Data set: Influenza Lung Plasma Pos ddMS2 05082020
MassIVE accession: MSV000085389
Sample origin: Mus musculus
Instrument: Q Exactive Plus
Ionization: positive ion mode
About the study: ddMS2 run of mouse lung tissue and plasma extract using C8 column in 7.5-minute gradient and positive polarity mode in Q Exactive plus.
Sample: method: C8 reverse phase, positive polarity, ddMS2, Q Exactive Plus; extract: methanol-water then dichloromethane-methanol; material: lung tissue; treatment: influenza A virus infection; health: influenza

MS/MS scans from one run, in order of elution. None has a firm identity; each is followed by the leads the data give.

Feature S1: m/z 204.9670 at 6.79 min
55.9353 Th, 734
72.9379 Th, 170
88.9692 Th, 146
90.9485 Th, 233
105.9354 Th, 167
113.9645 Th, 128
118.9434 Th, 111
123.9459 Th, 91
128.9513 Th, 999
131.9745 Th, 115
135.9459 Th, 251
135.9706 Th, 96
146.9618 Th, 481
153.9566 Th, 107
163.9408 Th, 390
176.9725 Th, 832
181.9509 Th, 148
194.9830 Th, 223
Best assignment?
Reads as inorganic or metal-containing ion. Confidence 0.80.

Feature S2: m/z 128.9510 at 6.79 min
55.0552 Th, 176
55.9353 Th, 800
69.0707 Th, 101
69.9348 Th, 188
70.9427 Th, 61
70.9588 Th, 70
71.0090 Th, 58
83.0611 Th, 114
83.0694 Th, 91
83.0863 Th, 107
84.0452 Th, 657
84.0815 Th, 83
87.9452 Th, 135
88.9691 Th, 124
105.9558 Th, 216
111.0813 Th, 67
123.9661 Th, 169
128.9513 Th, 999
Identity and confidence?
Formula: undetermined. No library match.

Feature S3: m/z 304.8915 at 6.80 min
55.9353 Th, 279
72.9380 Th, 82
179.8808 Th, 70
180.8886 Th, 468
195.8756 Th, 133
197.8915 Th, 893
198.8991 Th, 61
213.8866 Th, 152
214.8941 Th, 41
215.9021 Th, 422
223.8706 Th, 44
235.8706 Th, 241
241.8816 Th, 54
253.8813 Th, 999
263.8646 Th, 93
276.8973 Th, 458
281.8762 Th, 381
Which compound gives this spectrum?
Reads as inorganic or metal-containing ion. Confidence 0.80.

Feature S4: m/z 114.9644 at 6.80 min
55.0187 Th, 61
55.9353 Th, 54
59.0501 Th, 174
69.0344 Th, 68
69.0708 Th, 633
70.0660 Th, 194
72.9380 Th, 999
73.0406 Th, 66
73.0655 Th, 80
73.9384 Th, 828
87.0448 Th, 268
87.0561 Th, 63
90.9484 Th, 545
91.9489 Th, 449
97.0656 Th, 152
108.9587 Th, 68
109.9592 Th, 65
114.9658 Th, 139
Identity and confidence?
Formula: undetermined. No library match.

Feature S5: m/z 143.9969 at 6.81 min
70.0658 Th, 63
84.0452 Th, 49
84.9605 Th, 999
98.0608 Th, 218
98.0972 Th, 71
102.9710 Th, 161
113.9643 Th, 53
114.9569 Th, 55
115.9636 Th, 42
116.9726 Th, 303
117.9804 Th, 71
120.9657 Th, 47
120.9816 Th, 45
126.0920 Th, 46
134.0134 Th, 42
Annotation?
Reads as inorganic or metal-containing ion. A better scan would help confirm this. Confidence 0.78.

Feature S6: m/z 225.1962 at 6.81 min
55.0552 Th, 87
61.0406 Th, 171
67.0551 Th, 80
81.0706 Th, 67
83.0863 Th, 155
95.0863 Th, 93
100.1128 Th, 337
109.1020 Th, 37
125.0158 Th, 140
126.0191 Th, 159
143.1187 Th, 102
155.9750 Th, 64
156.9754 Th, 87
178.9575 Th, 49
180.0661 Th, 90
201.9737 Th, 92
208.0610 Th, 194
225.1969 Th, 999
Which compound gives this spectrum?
Likely Dicyclohexylurea, O=C(NC1CCCCC1)NC1CCCCC1 or a close isomer (C13H24N2O, [M+H]+). Confidence 0.87.
Peak assignments: 55.0552 C4H7+ (loss of C9H18N2O); 67.0551 C5H7+ (loss of C8H18N2O); 81.0706 C6H9+ (loss of C7H16N2O); 83.0863 C6H11+ (loss of C7H14N2O); 95.0863 C7H11+ (loss of C6H14N2O); 100.1128 C6H14N+ (loss of C7H11NO); 109.1020 C8H13+ (loss of C5H12N2O); 143.1187 C7H15N2O+ (loss of C6H10); 225.1969 C13H25N2O+ (precursor)
Structure candidates for C13H24N2O [M+H]+, most likely first: Dicyclohexylurea, O=C(NC1CCCCC1)NC1CCCCC1 (0.46); none of these (0.54)

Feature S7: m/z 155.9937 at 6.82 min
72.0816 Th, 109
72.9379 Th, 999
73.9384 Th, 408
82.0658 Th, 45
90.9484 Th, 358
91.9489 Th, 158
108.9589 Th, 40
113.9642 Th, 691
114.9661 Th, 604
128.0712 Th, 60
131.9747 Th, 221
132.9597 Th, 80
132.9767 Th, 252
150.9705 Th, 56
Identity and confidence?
Reads as inorganic or metal-containing ion. Confidence 0.80.

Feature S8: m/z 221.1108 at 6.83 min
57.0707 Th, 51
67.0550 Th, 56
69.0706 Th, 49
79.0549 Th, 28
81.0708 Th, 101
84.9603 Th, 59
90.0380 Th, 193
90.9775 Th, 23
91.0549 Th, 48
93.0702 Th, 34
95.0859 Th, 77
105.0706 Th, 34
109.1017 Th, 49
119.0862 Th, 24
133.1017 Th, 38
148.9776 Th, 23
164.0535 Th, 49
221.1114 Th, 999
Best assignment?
[M+H]+ of C12H16N2S, probably Xylazine, Cc1cccc(C)c1NC1=NCCCS1. Likely class: Benzene and substituted derivatives. Confidence 0.90.
Peak assignments: 57.0707 C4H9+ (loss of C8H8N2S); 67.0550 C5H7+ (loss of C7H10N2S); 69.0706 C5H9+ (loss of C7H8N2S); 79.0549 C6H7+ (loss of C6H10N2S); 81.0708 C6H9+ (loss of C6H8N2S); 90.0380 C3H8NS+ (loss of C9H9N); 91.0549 C7H7+ (loss of C5H10N2S); 93.0702 C7H9+ (loss of C5H8N2S); 95.0859 C7H11+ (loss of C5H6N2S); 105.0706 C8H9+ from *c1c(C)cccc1C; 109.1017 C8H13+ (loss of C4H4N2S); 119.0862 C9H11+ (loss of C3H6N2S); 133.1017 C10H13+ (loss of C2H4N2S); 164.0535 C9H10NS+ (loss of C3H7N); 221.1114 C12H17N2S+ (precursor)
Structure candidates for C12H16N2S [M+H]+, most likely first: Xylazine, Cc1cccc(C)c1NC1=NCCCS1 (0.90); none of these (0.10)

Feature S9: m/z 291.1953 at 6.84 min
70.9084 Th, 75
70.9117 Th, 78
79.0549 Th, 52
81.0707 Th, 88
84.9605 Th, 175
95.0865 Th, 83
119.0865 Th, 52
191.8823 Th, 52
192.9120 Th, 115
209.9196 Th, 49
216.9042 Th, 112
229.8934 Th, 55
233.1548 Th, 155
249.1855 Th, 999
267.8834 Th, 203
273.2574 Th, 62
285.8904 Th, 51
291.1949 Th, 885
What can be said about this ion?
Mass differences fit C2H2O to 249.1855. Fragments with one fitting formula: 119.0865 C9H11+, 95.0865 C7H11+, 81.0707 C6H9+, 79.0549 C6H7+. Tentative formulas, best first: C18H27O3+ (40% of fragment height). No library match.

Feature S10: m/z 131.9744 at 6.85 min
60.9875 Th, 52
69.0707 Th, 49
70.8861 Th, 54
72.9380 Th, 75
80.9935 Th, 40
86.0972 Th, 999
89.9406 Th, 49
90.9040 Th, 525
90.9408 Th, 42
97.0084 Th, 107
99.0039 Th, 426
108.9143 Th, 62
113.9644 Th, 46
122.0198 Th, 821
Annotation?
Reads as inorganic or metal-containing ion. A better scan would help confirm this. Confidence 0.78.

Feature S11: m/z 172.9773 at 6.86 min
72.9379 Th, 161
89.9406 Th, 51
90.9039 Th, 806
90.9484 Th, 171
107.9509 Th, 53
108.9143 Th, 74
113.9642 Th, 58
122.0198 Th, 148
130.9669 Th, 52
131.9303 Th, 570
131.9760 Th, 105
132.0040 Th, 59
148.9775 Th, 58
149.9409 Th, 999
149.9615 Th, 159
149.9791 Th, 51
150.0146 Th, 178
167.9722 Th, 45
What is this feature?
Reads as inorganic or metal-containing ion. Confidence 0.80.

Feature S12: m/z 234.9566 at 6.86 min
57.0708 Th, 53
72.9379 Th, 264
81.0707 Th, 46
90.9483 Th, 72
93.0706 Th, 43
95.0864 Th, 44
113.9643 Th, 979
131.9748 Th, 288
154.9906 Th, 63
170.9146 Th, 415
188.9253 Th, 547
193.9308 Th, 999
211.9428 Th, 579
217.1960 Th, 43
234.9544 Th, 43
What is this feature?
Reads as inorganic or metal-containing ion. Confidence 0.80.

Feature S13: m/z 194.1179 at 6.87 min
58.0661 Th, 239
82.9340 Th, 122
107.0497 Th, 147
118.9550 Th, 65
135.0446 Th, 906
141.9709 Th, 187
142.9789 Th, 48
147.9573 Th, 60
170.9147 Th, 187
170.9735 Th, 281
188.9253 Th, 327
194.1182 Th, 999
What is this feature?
Tentatively (4-carboxyphenyl)methyl-trimethylazanium, C[N+](C)(C)Cc1ccc(C(=O)O)cc1 or a related isomer (C11H16NO2, [M]+). Confidence 0.51.
Peak assignments: 58.0661 C3H8N+ (loss of C8H8O2); 107.0497 C7H7O+ (loss of C4H9NO); 135.0446 C8H7O2+ (loss of C3H9N); 194.1182 C11H16NO2+ (precursor)
Structure candidates for C11H16NO2 [M]+, most likely first: (4-carboxyphenyl)methyl-trimethylazanium, C[N+](C)(C)Cc1ccc(C(=O)O)cc1 (0.37); (3-carboxyphenyl)methyl-trimethylazanium, C[N+](C)(C)Cc1cccc(C(=O)O)c1 (0.03); none of these (0.60)

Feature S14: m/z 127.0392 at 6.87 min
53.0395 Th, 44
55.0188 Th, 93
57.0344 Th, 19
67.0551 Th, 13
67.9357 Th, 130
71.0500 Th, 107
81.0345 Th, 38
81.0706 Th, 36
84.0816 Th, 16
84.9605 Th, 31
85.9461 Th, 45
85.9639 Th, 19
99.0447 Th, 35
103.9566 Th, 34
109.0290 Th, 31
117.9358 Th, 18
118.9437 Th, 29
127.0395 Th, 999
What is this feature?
Mass differences fit H2O to 109.0290, CO to 99.0447, CH2O2 to 81.0345, C2H2O3 to 53.0395. Fragments with one fitting formula: 109.0290 C6H5O2+, 99.0447 C5H7O2+, 81.0345 C5H5O+, 71.0500 C4H7O+, 67.0551 C5H7+, 57.0344 C3H5O+, 55.0188 C3H3O+, 53.0395 C4H5+. Formula: undetermined. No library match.

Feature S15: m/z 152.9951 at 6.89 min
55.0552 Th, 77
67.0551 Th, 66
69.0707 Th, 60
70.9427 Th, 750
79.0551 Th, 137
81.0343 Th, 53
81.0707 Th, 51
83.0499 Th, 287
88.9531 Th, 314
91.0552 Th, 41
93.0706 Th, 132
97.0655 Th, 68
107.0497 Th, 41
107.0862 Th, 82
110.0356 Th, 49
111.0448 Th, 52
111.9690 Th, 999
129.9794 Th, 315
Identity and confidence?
Formula: undetermined. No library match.

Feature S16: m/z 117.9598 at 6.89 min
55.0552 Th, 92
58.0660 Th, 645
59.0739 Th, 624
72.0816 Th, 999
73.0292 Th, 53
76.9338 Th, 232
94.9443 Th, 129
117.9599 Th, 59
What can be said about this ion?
Formula: undetermined. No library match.

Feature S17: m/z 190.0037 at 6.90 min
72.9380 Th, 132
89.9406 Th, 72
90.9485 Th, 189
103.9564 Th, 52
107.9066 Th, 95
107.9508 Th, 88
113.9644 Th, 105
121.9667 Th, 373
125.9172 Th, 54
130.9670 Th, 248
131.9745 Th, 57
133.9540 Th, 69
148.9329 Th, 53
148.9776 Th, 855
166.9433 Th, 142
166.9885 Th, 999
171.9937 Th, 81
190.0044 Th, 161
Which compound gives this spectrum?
Reads as inorganic or metal-containing ion. Confidence 0.80.

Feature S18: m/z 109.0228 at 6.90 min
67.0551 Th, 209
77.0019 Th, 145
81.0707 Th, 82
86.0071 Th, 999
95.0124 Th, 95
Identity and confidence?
Formula: undetermined. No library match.

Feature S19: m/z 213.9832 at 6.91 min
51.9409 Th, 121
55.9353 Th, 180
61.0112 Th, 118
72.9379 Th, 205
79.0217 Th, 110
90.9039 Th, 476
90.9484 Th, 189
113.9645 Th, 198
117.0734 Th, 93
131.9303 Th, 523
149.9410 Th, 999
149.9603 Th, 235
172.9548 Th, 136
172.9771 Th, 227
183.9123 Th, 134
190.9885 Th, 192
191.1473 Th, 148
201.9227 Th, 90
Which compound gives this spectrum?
Reads as inorganic or metal-containing ion. Confidence 0.80.

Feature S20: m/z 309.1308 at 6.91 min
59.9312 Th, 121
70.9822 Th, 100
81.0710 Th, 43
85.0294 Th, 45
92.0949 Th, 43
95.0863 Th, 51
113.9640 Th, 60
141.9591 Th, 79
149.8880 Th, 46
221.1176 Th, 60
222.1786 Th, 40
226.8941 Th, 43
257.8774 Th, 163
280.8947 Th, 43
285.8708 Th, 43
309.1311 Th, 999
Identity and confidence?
Fragments with one fitting formula: 95.0863 C7H11+, 85.0294 C4H5O2+, 81.0710 C6H9+. Formula: undetermined. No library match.

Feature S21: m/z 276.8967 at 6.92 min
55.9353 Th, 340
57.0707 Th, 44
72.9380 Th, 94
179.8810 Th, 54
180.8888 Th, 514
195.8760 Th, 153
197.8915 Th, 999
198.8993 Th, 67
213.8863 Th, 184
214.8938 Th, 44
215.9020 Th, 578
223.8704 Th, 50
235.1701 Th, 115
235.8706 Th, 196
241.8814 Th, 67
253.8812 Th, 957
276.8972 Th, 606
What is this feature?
Reads as inorganic or metal-containing ion. Confidence 0.80.

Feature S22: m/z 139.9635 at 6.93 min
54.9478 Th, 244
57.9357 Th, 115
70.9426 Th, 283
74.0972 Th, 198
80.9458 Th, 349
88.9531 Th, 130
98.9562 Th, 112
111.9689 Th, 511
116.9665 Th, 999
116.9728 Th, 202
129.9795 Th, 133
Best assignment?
Reads as inorganic or metal-containing ion. Confidence 0.80.

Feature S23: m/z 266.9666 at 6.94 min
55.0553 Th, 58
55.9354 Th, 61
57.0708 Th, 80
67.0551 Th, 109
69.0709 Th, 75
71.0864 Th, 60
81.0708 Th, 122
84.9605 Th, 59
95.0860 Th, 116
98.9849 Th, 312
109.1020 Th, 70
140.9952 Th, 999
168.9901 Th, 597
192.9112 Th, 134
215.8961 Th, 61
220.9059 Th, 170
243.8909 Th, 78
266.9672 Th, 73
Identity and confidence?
Best ion formula, uncertain: C3H9O10P2+. The call may need more than this one scan. Confidence 0.77.
Peak assignments: 98.9849 H4O4P+ (loss of C3H5O6P); 140.9952 C2H6O5P+ (loss of CH3O5P); 168.9901 C3H6O6P+ (loss of H3PO4); 266.9672 C3H9O10P2+ (precursor)
Structure candidates for C3H8O10P2 [M+H]+, most likely first: 2,3-Bisphosphoglyceric acid, O=C(O)C(COP(=O)(O)O)OP(=O)(O)O (0.31); 1,3-Bisphosphoglyceric acid, O=C(OP(=O)(O)O)C(O)COP(=O)(O)O (0.24); phosphono 3-hydroxy-2-phosphonooxypropanoate, O=C(OP(=O)(O)O)C(CO)OP(=O)(O)O (0.06); (1,2-dihydroxy-3-oxo-3-phosphonooxypropyl)phosphonic acid, O=C(OP(=O)(O)O)C(O)C(O)P(=O)(O)O (0.05); none of these (0.34)

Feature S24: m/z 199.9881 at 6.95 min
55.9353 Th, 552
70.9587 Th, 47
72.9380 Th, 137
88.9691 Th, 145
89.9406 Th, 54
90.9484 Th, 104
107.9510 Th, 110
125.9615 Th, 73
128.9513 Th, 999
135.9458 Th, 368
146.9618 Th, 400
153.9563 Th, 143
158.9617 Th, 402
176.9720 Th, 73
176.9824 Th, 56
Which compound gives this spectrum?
Reads as inorganic or metal-containing ion. Confidence 0.80.

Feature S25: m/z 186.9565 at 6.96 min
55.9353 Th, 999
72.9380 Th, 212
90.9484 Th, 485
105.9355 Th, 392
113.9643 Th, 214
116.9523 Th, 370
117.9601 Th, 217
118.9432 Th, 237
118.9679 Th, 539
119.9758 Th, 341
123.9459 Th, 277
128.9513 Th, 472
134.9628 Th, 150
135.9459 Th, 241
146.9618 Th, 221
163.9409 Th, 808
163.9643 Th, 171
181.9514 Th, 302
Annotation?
Reads as inorganic or metal-containing ion. Confidence 0.80.
